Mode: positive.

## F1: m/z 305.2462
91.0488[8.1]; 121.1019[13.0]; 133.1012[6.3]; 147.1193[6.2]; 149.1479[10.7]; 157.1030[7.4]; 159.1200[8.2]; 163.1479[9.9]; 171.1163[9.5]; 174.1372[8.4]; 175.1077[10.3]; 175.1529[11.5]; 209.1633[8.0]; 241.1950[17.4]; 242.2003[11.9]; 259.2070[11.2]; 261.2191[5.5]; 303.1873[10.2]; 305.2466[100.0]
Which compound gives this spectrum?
Ion formula probably C20H33O2+. It comes off at 10.4 min.

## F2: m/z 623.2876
311.3145[5.8]; 338.1670[6.1] [C23H20N3+]; 339.2913[29.6]; 340.2865[7.0]; 341.2943[6.4]; 422.2481[6.8]; 459.2116[5.5]; 476.2103[6.1]; 486.2029[6.0]; 500.2156[7.7] [C29H30N3O5+]; 503.2425[17.0]; 504.2436[6.5]; 507.2328[6.1] [C32H31N2O4+]; 513.2213[8.2]; 531.2364[6.2] [C33H31N4O3+]; 535.2718[18.0] [C33H35N4O3+]; 545.2559[21.2] [C34H33N4O3+]; 546.2632[14.1]; 550.2682[6.3] [C34H36N3O4+]; 564.2729[10.3]; 573.2479[13.5] [C35H33N4O4+]; 574.2448[7.4]; 575.2671[9.6] [C35H35N4O4+]; 603.5258[10.6]; 606.2748[13.0]; 621.3254[6.8]; 621.5526[7.1]; 623.2877[100.0] [C36H39N4O6+ (precursor)]
Annotation?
Likely formula C36H38N4O6 ([M+H]+, ion C36H39N4O6+). Likely class: Tetrapyrroles and derivatives. This scan alone may not settle the call. It comes off at 10.6 min.

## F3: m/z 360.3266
105.0700[53.7] [C8H9+]; 122.0954[12.0] [C8H12N+]; 149.0229[8.2]; 149.0902[7.5]; 256.2605[7.2]; 357.3040[7.3]; 358.3083[7.0]; 360.3263[100.0] [C24H42NO+ (precursor)]
Annotation?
Likely C16 0 N-Acyl 2-phenylethylamine, CCCCCCCCCCCCCCCC(=O)NCCc1ccccc1 or a close isomer (C24H41NO, [M+H]+). Likely class: Fatty Acyls. It comes off at 10.9 min.
Structure candidates for C24H41NO [M+H]+, most likely first: C16 0 N-Acyl 2-phenylethylamine, CCCCCCCCCCCCCCCC(=O)NCCc1ccccc1 0.76; something else 0.24

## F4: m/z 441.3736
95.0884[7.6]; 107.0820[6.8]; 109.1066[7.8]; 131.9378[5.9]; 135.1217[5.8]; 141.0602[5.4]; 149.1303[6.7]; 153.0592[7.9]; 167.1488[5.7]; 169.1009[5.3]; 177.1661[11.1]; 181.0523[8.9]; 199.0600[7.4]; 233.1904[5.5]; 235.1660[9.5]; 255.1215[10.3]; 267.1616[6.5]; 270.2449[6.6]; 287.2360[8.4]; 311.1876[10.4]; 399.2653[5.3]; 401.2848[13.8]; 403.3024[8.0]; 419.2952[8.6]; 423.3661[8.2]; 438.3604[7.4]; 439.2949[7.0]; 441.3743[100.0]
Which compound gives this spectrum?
Ion formula probably C30H49O2+. It comes off at 10.9 min.

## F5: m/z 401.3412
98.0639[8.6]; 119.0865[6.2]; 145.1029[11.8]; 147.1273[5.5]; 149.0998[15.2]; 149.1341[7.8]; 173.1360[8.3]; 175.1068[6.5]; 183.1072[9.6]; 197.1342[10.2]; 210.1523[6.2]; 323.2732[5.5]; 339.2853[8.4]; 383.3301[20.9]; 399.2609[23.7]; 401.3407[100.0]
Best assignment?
Ion formula probably C27H45O2+. It comes off at 11.0 min.

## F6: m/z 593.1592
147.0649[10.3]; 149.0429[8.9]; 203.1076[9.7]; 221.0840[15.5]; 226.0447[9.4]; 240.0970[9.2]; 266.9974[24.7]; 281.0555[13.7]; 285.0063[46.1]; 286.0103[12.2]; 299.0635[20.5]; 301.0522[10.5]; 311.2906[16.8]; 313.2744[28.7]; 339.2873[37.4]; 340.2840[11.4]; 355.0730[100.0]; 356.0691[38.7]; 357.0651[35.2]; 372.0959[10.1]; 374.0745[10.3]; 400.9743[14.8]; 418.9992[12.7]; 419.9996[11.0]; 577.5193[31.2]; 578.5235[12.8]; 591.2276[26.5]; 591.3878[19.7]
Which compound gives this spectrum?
Reads as siloxane background ion. This scan alone may not settle the call. It comes off at 11.0 min.

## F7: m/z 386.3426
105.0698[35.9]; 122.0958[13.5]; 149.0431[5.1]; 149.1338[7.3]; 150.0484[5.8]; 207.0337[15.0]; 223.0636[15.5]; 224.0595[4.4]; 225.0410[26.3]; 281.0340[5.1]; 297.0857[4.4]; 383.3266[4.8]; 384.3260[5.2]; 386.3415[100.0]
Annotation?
Ion formula C26H44NO+; adduct and structure open. It comes off at 11.0 min.

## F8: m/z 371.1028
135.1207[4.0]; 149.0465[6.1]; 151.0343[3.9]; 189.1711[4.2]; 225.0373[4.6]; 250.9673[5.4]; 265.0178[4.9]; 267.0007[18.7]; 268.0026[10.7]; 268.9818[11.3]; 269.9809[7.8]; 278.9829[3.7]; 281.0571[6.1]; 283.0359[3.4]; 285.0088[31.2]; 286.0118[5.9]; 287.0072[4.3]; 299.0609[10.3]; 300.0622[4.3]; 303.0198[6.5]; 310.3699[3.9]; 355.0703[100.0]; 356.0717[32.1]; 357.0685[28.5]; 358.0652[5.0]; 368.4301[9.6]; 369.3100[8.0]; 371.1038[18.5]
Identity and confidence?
Reads as siloxane background ion. It comes off at 11.1 min.

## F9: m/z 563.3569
124.0767[5.9]; 151.0739[22.7]; 161.0577[7.3] [C8H10NaO2+]; 179.0695[24.4]; 181.0736[6.6]; 181.1251[9.3]; 197.0782[30.5] [C8H14NaO4+]; 198.0853[9.6]; 203.1098[6.7]; 208.1318[5.9]; 215.0935[6.5] [C10H15O5+]; 236.1259[8.8]; 239.0888[7.2]; 241.1921[6.0]; 279.0820[12.1]; 311.2609[11.4] [C19H35O3+]; 337.1380[6.5]; 391.2104[16.3] [C20H32NaO6+]; 407.3804[6.0]; 448.2696[7.8]; 449.2640[7.1]; 451.2363[9.9]; 452.2389[6.2]; 504.3440[6.4]; 529.9570[5.8]; 560.3904[32.6]; 561.3913[36.4]; 563.3557[100.0] [C30H52NaO8+ (precursor)]
What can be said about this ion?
Ion formula probably C30H52NaO8+. It comes off at 11.1 min.

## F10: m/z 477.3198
105.0704[2.4] [C8H9+]; 111.1155[2.4] [C8H15+]; 149.1320[1.7]; 153.0553[6.0] [C8H9O3+]; 154.0545[1.8]; 159.1174[2.4] [C12H15+]; 189.1624[1.7]; 205.2014[2.3]; 209.0837[2.0]; 217.1966[1.8] [C16H25+]; 224.9240[2.5]; 225.0493[2.4]; 253.0647[1.9]; 261.2234[2.3] [C18H29O+]; 311.2951[3.8] [C20H39O2+]; 365.1945[6.2] [C18H30NaO6+]; 379.3040[2.5] [C20H43O6+]; 382.3216[2.2]; 434.7275[2.6]; 435.2711[1.9] [C23H40NaO6+]; 474.3567[2.6]; 475.2882[1.9]; 475.3752[7.9]; 477.3188[100.0] [C26H46NaO6+ (precursor)]
What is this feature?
Likely formula C26H46O6 ([M+Na]+, ion C26H46NaO6+). This scan alone may not settle the call. It comes off at 11.1 min.

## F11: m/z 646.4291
135.0815[7.1] [C9H11O+]; 188.0735[5.7]; 205.0867[11.3] [C12H13O3+]; 223.0950[15.6]; 230.1568[8.3]; 234.1484[15.9]; 235.1515[8.1] [C11H23O5+]; 241.1076[8.9]; 246.1438[7.9] [C13H21NNaO2+]; 256.1316[6.7]; 262.1404[8.7] [C13H21NNaO3+]; 274.1472[9.8]; 280.1559[24.3] [C15H22NO4+]; 283.1200[9.2]; 302.1380[8.1]; 303.1370[7.9]; 320.1548[6.1]; 422.1717[7.2]; 472.2675[11.8] [C25H39NNaO6+]; 473.2738[11.2]; 474.2805[12.1] [C25H41NNaO6+]; 532.2974[6.1]; 534.3068[17.2] [C27H45NNaO8+]; 584.3945[11.4]; 585.4018[11.7]; 586.4130[9.5]; 644.4137[75.9]; 646.4271[100.0] [C35H61NNaO8+ (precursor)]
What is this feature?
Ion formula probably C35H61NNaO8+. This scan alone may not settle the call. It comes off at 11.1 min.

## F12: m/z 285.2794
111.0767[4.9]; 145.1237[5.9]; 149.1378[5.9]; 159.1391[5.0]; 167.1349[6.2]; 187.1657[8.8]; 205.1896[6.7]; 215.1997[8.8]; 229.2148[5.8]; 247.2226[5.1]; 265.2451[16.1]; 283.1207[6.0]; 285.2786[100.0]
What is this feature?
Ion formula probably C18H37O2+. This scan alone may not settle the call. It comes off at 11.1 min.

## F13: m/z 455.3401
107.0857[5.2] [C8H11+]; 109.0974[4.4]; 125.0636[5.7]; 137.1289[4.6]; 152.9695[5.4]; 153.0554[100.0] [C8H9O3+]; 154.0615[10.3]; 159.1176[9.0] [C12H15+]; 171.0644[39.7] [C8H11O4+]; 172.0732[4.1]; 283.1904[36.9] [C16H27O4+]; 284.1993[6.7]; 313.2578[4.1]; 353.2819[6.3] [C25H37O+]; 355.2937[7.7]; 358.3195[5.0]; 412.2619[4.8]; 413.2787[11.7]; 414.2881[5.4]; 415.3012[8.4] [C23H43O6+]; 416.2921[4.5]; 417.3197[5.7] [C23H45O6+]; 435.3170[6.5]; 441.3377[3.8]; 453.2091[3.6]; 453.3219[15.2]; 453.4225[3.8]; 455.3432[23.0]
Annotation?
Ion formula probably C26H47O6+. Another ion of the same compound would help confirm this. It comes off at 11.2 min.

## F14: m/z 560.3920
123.1159[7.1]; 151.0733[6.7] [C7H12NaO2+]; 161.0586[7.9]; 177.0871[7.1] [C9H14NaO2+]; 179.0714[13.0] [C10H11O3+]; 181.1237[16.1] [C11H17O2+]; 197.0788[20.8]; 208.1349[11.3] [C12H18NO2+]; 232.1316[7.8]; 278.1277[7.9]; 309.2134[8.8]; 334.1283[13.2] [C15H21NNaO6+]; 335.1331[6.7]; 336.1426[10.4] [C15H23NNaO6+]; 372.1813[14.1]; 386.2389[8.0]; 388.2429[13.2] [C21H35NNaO4+]; 391.2100[7.3] [C20H32NaO6+]; 392.2253[7.5]; 446.2514[18.0] [C23H37NNaO6+]; 447.2527[10.0]; 448.2652[18.3] [C23H39NNaO6+]; 449.2700[8.2]; 481.3936[6.8] [C29H53O5+]; 500.3614[13.0]; 501.3702[6.7]; 558.3753[100.0]; 560.3904[99.7] [C31H55NNaO6+ (precursor)]
Annotation?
Ion formula probably C31H55NNaO6+. This scan alone may not settle the call. It comes off at 11.2 min.

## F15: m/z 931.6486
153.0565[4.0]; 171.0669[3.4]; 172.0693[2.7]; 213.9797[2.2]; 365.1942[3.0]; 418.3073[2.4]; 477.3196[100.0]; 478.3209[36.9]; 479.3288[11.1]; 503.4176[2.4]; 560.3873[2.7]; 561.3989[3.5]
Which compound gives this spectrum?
Likely formula C26H46O6 ([2M+Na]+, ion C52H92NaO12+). Another ion of the same compound would help confirm this. It comes off at 11.3 min.

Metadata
Species: Cyanobacteria
MS platform: maXis
Preparation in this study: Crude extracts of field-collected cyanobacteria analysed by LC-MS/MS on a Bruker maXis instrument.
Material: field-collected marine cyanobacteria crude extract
Method: maXis LC-MS/MS
Dataset: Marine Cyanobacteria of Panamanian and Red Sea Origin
